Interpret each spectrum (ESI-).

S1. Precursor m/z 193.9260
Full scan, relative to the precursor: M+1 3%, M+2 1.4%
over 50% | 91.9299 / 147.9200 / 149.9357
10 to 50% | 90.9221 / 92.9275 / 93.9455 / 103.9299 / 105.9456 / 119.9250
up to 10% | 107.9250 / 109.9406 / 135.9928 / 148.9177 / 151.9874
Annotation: Reads as inorganic or metal-containing ion. RT 15.0 min. CE 21.5.

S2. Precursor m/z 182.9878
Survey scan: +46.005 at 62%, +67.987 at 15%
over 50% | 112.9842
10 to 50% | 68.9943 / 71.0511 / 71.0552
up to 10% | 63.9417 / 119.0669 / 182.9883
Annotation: Reads as inorganic or metal-containing ion. This scan alone may not settle the call. RT 14.9 min. CE 21.5.

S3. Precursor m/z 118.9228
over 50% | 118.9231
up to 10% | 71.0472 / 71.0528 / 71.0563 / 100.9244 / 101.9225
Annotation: Reads as inorganic or metal-containing ion. This scan alone may not settle the call. The spectrum may be mixed. RT 15.0 min. CE 21.5.

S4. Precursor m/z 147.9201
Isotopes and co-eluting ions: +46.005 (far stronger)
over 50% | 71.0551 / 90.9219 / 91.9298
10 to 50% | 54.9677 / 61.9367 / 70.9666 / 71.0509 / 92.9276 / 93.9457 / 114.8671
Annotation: Reads as inorganic or metal-containing ion. This scan alone may not settle the call. RT 15.0 min. CE 21.5.

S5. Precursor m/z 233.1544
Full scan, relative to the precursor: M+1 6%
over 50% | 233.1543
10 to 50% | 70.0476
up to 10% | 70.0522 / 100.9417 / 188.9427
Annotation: Reads as inorganic or metal-containing ion. This scan alone may not settle the call. RT 15.0 min. CE 21.5.

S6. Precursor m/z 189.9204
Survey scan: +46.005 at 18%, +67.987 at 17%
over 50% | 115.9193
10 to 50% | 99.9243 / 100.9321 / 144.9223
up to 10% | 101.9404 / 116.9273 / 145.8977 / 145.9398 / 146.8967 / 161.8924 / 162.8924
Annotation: Reads as inorganic or metal-containing ion. RT 15.0 min. CE 21.5.

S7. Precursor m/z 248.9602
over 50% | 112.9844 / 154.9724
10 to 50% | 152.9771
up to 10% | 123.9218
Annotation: Reads as inorganic or metal-containing ion. RT 15.0 min. CE 21.5.

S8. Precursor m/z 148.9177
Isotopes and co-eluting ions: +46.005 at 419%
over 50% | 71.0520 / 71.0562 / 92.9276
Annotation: Reads as inorganic or metal-containing ion. This scan alone may not settle the call. RT 15.0 min. CE 21.5.

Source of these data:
Species: Solanum lycopersicum
Acquired on: Thermo Q Exactive Plus Orbitrap
Study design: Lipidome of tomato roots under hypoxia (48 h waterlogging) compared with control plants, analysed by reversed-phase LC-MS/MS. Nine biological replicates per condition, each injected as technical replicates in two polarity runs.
Sample: extract: isopropanol/chloroform/methanol lipid extraction; treatment: control (no waterlogging); method: C30 reversed phase, negative mode; material: roots; strain: Moneymaker
Data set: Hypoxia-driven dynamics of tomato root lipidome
